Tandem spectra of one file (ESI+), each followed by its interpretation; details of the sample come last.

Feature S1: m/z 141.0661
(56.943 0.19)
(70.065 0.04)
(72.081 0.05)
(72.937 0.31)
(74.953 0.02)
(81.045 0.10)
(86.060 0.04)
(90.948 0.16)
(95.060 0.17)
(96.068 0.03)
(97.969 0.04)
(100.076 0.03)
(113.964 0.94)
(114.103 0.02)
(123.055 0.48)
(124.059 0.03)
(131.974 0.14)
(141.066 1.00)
Tentative composition C6H9N2O2+. RT = 26 s

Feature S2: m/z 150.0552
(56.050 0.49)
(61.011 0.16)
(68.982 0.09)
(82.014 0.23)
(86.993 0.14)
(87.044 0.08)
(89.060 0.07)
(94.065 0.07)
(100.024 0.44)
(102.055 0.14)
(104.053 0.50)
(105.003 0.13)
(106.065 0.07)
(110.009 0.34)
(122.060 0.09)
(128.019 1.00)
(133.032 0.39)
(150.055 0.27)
Tentative composition C8H8NO2+. May be an in-source fragment. Much of the strong signal is not assigned to this ion. RT = 26 s

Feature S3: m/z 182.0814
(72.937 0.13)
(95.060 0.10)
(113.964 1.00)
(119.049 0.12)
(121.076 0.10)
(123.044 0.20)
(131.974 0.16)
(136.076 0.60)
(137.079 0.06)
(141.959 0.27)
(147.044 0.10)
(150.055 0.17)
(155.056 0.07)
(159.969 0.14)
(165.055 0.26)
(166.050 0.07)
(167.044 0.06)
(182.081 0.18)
Composition C9H12NO3+; not identified further. RT = 27 s

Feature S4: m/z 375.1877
(70.065 0.34) [C4H8N+]
(72.081 0.38) [C4H10N+]
(84.044 0.35) [C4H6NO+]
(84.081 0.70) [C5H10N+]
(86.096 1.00) [C5H12N+]
(110.071 0.41) [C5H8N3+]
(116.071 0.22) [C5H10NO2+]
(118.086 0.34) [C5H12NO2+]
(129.102 0.31) [C6H13N2O+]
(130.050 0.33) [C5H8NO3+]
(130.086 0.43) [C6H12NO2+]
(134.045 0.24) [C4H8NO4+]
(147.076 0.46) [C5H11N2O3+]
(196.145 0.22) [C10H18N3O+]
(197.129 0.21) [C10H17N2O2+]
(200.140 0.53) [C9H18N3O2+]
(201.124 0.31) [C9H17N2O3+]
(357.177 0.27) [C15H25N4O6+ (loss of H2O)]
[M+H]+ of C15H26N4O7; a weak lead is Asp-Leu-Gln, CC(C)CC(NC(=O)C(N)CC(=O)O)C(=O)NC(CCC(N)=O)C(=O)O or something close to it. RT = 29 s

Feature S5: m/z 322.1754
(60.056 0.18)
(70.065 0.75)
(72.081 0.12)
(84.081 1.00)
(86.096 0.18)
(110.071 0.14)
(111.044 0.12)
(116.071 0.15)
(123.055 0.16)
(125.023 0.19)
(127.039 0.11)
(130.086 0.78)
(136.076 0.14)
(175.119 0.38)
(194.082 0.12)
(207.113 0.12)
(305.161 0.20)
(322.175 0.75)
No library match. Formula candidates: C16H24N3O4+, score 0.15. Small ions: 136.076 C8H10NO+, 130.086 C6H12NO2+, 127.039 C6H7O3+, 125.023 C6H5O3+, 123.055 C6H7N2O+, 116.071 C5H10NO2+, 111.044 C6H7O2+, 110.071 C5H8N3+, 86.096 C5H12N+, 84.081 C5H10N+, 72.081 C4H10N+, 70.065 C4H8N+. Possible markers: 86.096 (leucine or isoleucine immonium), 84.081 (lysine or pipecolate immonium), 70.065 (proline immonium). RT = 30 s

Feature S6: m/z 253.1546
(72.081 0.56) [C4H10N+ (piece *CCCCN)]
(73.084 0.03)
(84.081 0.02)
(89.107 0.03)
(123.044 0.26) [C7H7O2+ (piece *Cc1ccc(O)c(O)c1)]
(165.055 0.30) [C9H9O3+ (piece *C(=O)CCc1ccc(O)c(O)c1)]
(166.058 0.02)
(236.128 1.00) [C13H18NO3+ (loss of NH3)]
(237.131 0.15)
(238.118 0.02)
(253.154 0.79) [C13H21N2O3+ precursor]
[M+H]+ of C13H20N2O3, probably N-(4-aminobutyl)-3-(3,4-dihydroxyphenyl)propanimidic acid, NCCCCNC(=O)CCc1ccc(O)c(O)c1. Class: Phenols. RT = 30 s.
Ranked candidates for C13H20N2O3 [M+H]+: N-(4-aminobutyl)-3-(3,4-dihydroxyphenyl)propanimidic acid, NCCCCNC(=O)CCc1ccc(O)c(O)c1 (76%); something else (24%)

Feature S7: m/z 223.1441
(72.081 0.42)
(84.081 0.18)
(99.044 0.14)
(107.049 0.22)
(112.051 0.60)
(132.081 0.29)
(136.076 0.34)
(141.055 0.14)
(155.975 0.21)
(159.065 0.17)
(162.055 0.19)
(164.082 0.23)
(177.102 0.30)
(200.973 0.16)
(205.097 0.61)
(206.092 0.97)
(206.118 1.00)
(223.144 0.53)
Tentative composition C12H19N2O2+. RT = 30 s

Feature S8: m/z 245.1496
(70.065 0.19) [C4H8N+]
(72.081 0.12) [C4H10N+]
(84.081 0.18) [C5H10N+]
(86.096 0.20) [C5H12N+]
(100.076 0.31) [C5H10NO+]
(114.066 0.12)
(116.071 0.08) [C5H10NO2+]
(126.037 0.08)
(129.102 0.08) [C6H13N2O+]
(130.086 0.14) [C6H12NO2+]
(132.077 0.12)
(140.071 0.08) [C7H10NO2+]
(143.118 0.25) [C7H15N2O+]
(181.097 0.11) [C9H13N2O2+ (loss of C2H8O2)]
(186.087 0.10)
(200.128 0.14) [C10H18NO3+ (loss of CH3NO)]
(228.065 0.16)
(245.149 1.00) [C11H21N2O4+ precursor]
C11H21N2O4+; most likely C11H20N2O4 as [M+H]+. No structure assigned. RT = 30 s

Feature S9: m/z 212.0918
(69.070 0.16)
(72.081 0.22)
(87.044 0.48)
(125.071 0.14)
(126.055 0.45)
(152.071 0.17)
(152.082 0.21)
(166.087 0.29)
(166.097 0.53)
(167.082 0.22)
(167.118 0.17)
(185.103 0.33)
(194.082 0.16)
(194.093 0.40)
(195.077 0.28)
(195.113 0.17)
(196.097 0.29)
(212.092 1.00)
Tentative composition C10H14NO4+. RT = 31 s

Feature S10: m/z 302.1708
(70.065 0.26) [C4H8N+]
(72.081 0.16) [C4H10N+]
(84.081 0.54) [C5H10N+]
(86.096 1.00) [C5H12N+]
(100.076 0.14) [C5H10NO+]
(114.066 0.57) [C4H8N3O+]
(130.087 0.11) [C6H12NO2+]
(132.066 0.18) [C5H10NO3+]
(132.102 0.62) [C6H14NO2+]
(143.118 0.15) [C7H15N2O+]
(155.045 0.13) [C6H7N2O3+]
(157.134 0.31) [C8H17N2O+]
(172.072 0.12) [C6H10N3O3+]
(183.113 0.15) [C9H15N2O2+]
(187.144 0.24) [C9H19N2O2+]
(200.140 0.11) [C9H18N3O2+]
(201.124 0.65) [C9H17N2O3+]
(203.139 0.63) [C9H19N2O3+ (loss of C4H5NO2)]
C13H24N3O5+; most likely C13H23N3O5 as [M+H]+. No structure assigned. RT = 32 s

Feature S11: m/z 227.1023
(70.065 1.00) [C4H8N+]
(71.069 0.04)
(72.081 0.06) [C4H10N+]
(84.044 0.24) [C4H6NO+]
(84.081 0.12) [C5H10N+]
(86.096 0.12) [C5H12N+]
(110.071 0.08)
(114.066 0.05)
(116.071 0.11) [C5H10NO2+]
(141.102 0.08) [C7H13N2O+ (loss of C3H2O3)]
(166.086 0.07) [C9H12NO2+ (loss of CH3NO2)]
(180.113 0.04)
(181.097 0.40) [C9H13N2O2+ (loss of CH2O2)]
(182.082 0.05) [C9H12NO3+ (loss of CH3NO)]
(183.113 0.07) [C9H15N2O2+ (loss of CO2)]
(209.092 0.41) [C10H13N2O3+ (loss of H2O)]
(209.129 0.07)
(227.102 0.19) [C10H15N2O4+ precursor]
Likely Cyclo(Pro-Glu), O=C(O)CCC1NC(=O)C2CCCN2C1=O or a close isomer (C10H14N2O4, [M+H]+). Class: Carboxylic acids and derivatives. RT = 33 s.
Ranked candidates for C10H14N2O4 [M+H]+: Cyclo(Pro-Glu), O=C(O)CCC1NC(=O)C2CCCN2C1=O (71%); something else (29%)

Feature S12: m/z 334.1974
(70.065 0.28) [C4H8N+]
(72.081 0.17) [C4H10N+]
(74.060 0.18) [C3H8NO+]
(84.081 0.42) [C5H10N+]
(86.096 0.61) [C5H12N+]
(101.071 0.12) [C4H9N2O+]
(110.071 0.16) [C5H8N3+]
(116.071 0.12) [C5H10NO2+]
(130.087 0.16) [C6H12NO2+]
(143.118 0.13) [C7H15N2O+]
(156.077 0.14) [C6H10N3O2+]
(159.113 0.12) [C7H15N2O2+]
(173.129 0.13) [C8H17N2O2+]
(186.149 0.27) [C10H20NO2+]
(187.144 1.00) [C9H19N2O2+]
(201.124 0.24) [C9H17N2O3+]
(212.103 0.17)
(215.139 0.19) [C10H19N2O3+]
Tentative composition C14H28N3O6+. RT = 34 s.
Ranked candidates for C14H27N3O6 [M+H]+: Thr-Ile-Thr, CCC(C)C(NC(=O)C(N)C(C)O)C(=O)NC(C(=O)O)C(C)O (21%); Thr-Leu-Thr, CC(C)CC(NC(=O)C(N)C(C)O)C(=O)NC(C(=O)O)C(C)O (11%); Thr-Thr-Ile, CCC(C)C(NC(=O)C(NC(=O)C(N)C(C)O)C(C)O)C(=O)O (7%); something else (61%)

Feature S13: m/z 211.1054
(87.044 0.12) [C4H7O2+]
(89.060 0.17) [C4H9O2+]
(98.021 0.47) [C2H5NNaO2+]
(111.055 0.11) [C5H7N2O+]
(124.039 0.07) [C6H6NO2+ (loss of C2H10NNaO)]
(124.076 0.07) [C7H10NO+ (loss of CH6NNaO2)]
(137.071 0.08) [C7H9N2O+ (loss of CH7NaO2)]
(164.107 0.14)
(166.050 0.17)
(166.086 0.12)
(166.097 0.22)
(167.082 0.12)
(194.082 0.11)
(194.092 0.09)
(195.077 0.09)
(195.113 0.11)
(195.123 0.09)
(211.106 1.00) [C8H16N2NaO3+ precursor]
C8H16N2NaO3+; most likely C8H16N2O3 as [M+Na]+. No structure assigned. Class: Carboxylic acids and derivatives. RT = 34 s.
Ranked candidates for C8H16N2O3 [M+Na]+: isoleucylglycine, CCC(C)C(N)C(=O)NCC(=O)O (10%); something else (90%)

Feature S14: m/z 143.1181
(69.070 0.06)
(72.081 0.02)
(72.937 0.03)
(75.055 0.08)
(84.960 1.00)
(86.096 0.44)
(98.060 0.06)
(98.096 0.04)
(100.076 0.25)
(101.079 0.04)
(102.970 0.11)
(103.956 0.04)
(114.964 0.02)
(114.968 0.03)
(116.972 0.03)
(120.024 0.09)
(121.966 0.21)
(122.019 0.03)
Tentative composition C7H15N2O+. May be an in-source fragment. Much of the strong signal is not assigned to this ion. RT = 35 s

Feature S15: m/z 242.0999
(70.065 0.02) [C4H8N+]
(83.061 0.02)
(84.044 0.07) [C4H6NO+]
(84.081 0.05) [C5H10N+]
(86.096 0.11) [C5H12N+]
(112.037 0.10) [C3H7NNaO2+]
(114.066 0.05)
(129.066 0.03)
(132.102 0.06) [C6H14NO2+]
(134.097 0.02)
(141.102 0.02)
(153.052 0.08) [C6H10NaO3+ (loss of C3H7NO2)]
(180.066 0.02)
(197.129 0.08)
(197.165 0.03)
(224.090 0.10) [C9H15NNaO4+ (loss of H2O)]
(225.160 0.15)
(242.100 1.00) [C9H17NNaO5+ precursor]
Composition C9H17NNaO5+; not identified further. RT = 37 s

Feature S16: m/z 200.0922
(84.044 0.06) [C4H6NO+]
(86.097 0.03)
(100.076 0.13) [C5H10NO+]
(114.066 0.04)
(115.979 0.03)
(126.091 0.15) [C7H12NO+ (loss of C2H2O3)]
(128.951 0.10)
(130.050 0.05) [C5H8NO3+ (loss of C4H6O)]
(131.974 0.07)
(135.946 0.04)
(140.071 0.02)
(146.961 0.03)
(154.086 1.00) [C8H12NO2+ (loss of CH2O2)]
(155.090 0.10)
(158.961 0.03)
(159.969 0.03)
(182.081 0.08) [C9H12NO3+ (loss of H2O)]
(200.092 0.23) [C9H14NO4+ precursor]
Tentative composition C9H14NO4+. Class: Carboxylic acids and derivatives. RT = 38 s

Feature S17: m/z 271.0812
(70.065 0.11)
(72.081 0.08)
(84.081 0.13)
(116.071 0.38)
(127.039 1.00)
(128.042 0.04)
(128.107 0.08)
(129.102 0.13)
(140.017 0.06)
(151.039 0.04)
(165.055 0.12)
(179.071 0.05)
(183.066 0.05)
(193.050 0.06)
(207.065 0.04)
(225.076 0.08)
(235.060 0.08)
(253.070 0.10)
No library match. No formula scored well. Small ions: 127.039 C6H7O3+, 116.071 C5H10NO2+, 84.081 C5H10N+, 70.065 C4H8N+. RT = 38 s

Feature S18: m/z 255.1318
(70.065 0.08) [C4H8N+]
(84.044 0.07) [C4H6NO+]
(84.081 0.18) [C5H10N+]
(86.096 0.08) [C5H12N+]
(89.060 0.19) [C4H9O2+]
(110.071 0.07)
(115.039 0.09) [C5H7O3+]
(127.039 1.00) [C6H7O3+]
(130.050 0.27) [C5H8NO3+]
(130.086 0.09) [C6H12NO2+]
(133.086 0.13) [C6H13O3+]
(142.048 0.27) [C4H9NNaO3+]
(195.113 0.18) [C10H15N2O2+ (loss of H5NaO2)]
(211.106 0.20) [C8H16N2NaO3+ (loss of C2H4O)]
(237.123 0.08)
(238.118 0.08)
(239.149 0.08)
(255.132 0.82) [C10H20N2NaO4+ precursor]
C10H20N2NaO4+; most likely C10H20N2O4 as [M+Na]+. No structure assigned. Class: Carboxylic acids and derivatives. RT = 39 s

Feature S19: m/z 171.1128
(84.081 0.14) [C5H10N+ (loss of C3H5NO2)]
(84.960 0.21)
(86.096 0.60) [C5H12N+ (loss of C3H3NO2)]
(88.953 0.17)
(89.940 0.14)
(99.055 0.23) [C4H7N2O+ (loss of C4H8O)]
(107.951 0.14)
(111.055 1.00) [C5H7N2O+ (loss of C3H8O)]
(124.076 0.23) [C7H10NO+ (loss of CH5NO)]
(126.092 0.19) [C7H12NO+ (loss of CH3NO)]
(129.102 0.20) [C6H13N2O+ (loss of C2H2O)]
(130.967 0.51)
(137.060 0.25)
(138.103 0.16)
(143.118 0.14) [C7H15N2O+ (loss of CO)]
(148.977 0.60)
(153.066 0.97)
(154.086 0.31) [C8H12NO2+ (loss of NH3)]
C8H15N2O2+; most likely C8H14N2O2 as [M+H]+. No structure assigned. RT = 40 s

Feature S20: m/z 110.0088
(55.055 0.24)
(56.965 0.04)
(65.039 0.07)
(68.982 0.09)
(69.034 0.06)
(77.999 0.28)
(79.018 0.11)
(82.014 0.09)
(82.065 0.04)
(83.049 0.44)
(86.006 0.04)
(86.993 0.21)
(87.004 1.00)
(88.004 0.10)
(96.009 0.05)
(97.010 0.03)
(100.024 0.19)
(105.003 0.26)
Probably not a sample metabolite as such: magnesium adduct ion, MgC3H4NO2+. A better scan would help confirm this. RT = 41 s

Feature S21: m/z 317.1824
(84.081 0.09) [C5H10N+]
(86.096 0.52) [C5H12N+]
(87.055 0.10) [C3H7N2O+]
(113.071 0.10) [C5H9N2O+]
(132.102 0.14) [C6H14NO2+]
(141.066 0.24) [C6H9N2O2+]
(158.092 0.55) [C6H12N3O2+]
(169.061 0.09) [C7H9N2O3+]
(183.113 0.09) [C9H15N2O2+]
(184.043 0.44)
(186.088 0.33) [C7H12N3O3+]
(201.124 1.00) [C9H17N2O3+]
(227.089 0.10)
(229.118 0.16) [C10H17N2O4+ (loss of C3H8N2O)]
(237.123 0.11) [C12H17N2O3+ (loss of CH8N2O2)]
(254.149 0.08) [C12H20N3O3+ (loss of CH5NO2)]
(283.128 0.11)
(301.118 0.12)
C13H25N4O5+; most likely C13H24N4O5 as [M+H]+. No structure assigned. RT = 41 s

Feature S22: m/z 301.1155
(70.065 0.17) [C4H8N+]
(72.081 0.20) [C4H10N+]
(84.081 0.17) [C5H10N+]
(86.096 0.44) [C5H12N+]
(89.060 0.12)
(116.071 0.09) [C5H10NO2+]
(126.091 0.07) [C7H12NO+]
(127.039 0.16) [C6H7O3+]
(132.066 0.18) [C5H10NO3+]
(138.053 0.32) [C5H9NNaO2+]
(143.118 0.08) [C7H15N2O+]
(154.086 0.19) [C8H12NO2+]
(168.139 0.09)
(185.165 0.19)
(186.149 0.12)
(204.063 0.84) [C9H11NNaO3+ (loss of C5H7NO)]
(205.067 0.15)
(301.116 1.00) [C14H18N2NaO4+ precursor]
C14H18N2NaO4+; most likely C14H18N2O4 as [M+Na]+. No structure assigned. Class: Carboxylic acids and derivatives. RT = 41 s.
Ranked candidates for C14H18N2O4 [M+Na]+: prolyltyrosine, O=C(O)C(Cc1ccc(O)cc1)NC(=O)C1CCCN1 (15%); tyrosyl-proline, NC(Cc1ccc(O)cc1)C(=O)N1CCCC1C(=O)O (10%); something else (75%)

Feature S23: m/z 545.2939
(70.065 0.42) [C4H8N+]
(72.081 0.05) [C4H10N+]
(74.060 0.05) [C3H8NO+]
(84.081 0.04)
(101.071 0.03)
(129.103 0.04)
(141.102 0.04)
(169.097 0.03)
(173.129 0.40) [C8H17N2O2+]
(174.132 0.04)
(201.124 0.37) [C9H17N2O3+]
(203.103 1.00) [C8H15N2O4+]
(204.106 0.06)
(272.160 0.32) [C12H22N3O4+]
(274.139 0.03)
(315.203 0.03)
(343.197 0.10)
(345.177 0.04)
C23H41N6O9+; most likely C23H40N6O9 as [M+H]+. No structure assigned. Class: Polypeptides. RT = 42 s.
Ranked candidates for C23H40N6O9 [M+H]+: CC(NC(=O)C(NC(=O)C(N)C(C)O)C(C)C)C(=O)NC(C)C(=O)N1CCCC1C(=O)NC(CO)C(=O)O (46%); something else (54%)

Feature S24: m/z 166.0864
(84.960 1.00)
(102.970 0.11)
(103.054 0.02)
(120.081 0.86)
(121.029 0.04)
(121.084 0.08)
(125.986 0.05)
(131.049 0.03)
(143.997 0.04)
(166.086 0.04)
[M+H]+ of C9H11NO2, probably Phenylalanine, NC(Cc1ccccc1)C(=O)O. Much of the strong signal is not assigned to this ion. RT = 43 s

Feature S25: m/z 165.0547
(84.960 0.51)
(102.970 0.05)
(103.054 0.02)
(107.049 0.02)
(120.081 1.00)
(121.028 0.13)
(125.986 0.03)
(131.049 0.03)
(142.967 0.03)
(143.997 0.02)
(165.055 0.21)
Probably not a sample metabolite as such: calcium adduct ion, CaC3H13N2O3+. RT = 43 s

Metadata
Source: Homo sapiens
Mass spectrometer: Q Exactive
Preparation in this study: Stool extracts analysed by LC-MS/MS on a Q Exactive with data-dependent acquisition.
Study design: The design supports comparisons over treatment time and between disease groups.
Material: feces
Time: week 4
Clinical group: Crohn's disease
Title: Untargeted Metabolomics Samples UCSD
Keywords: untargeted metabolomics, LCMS
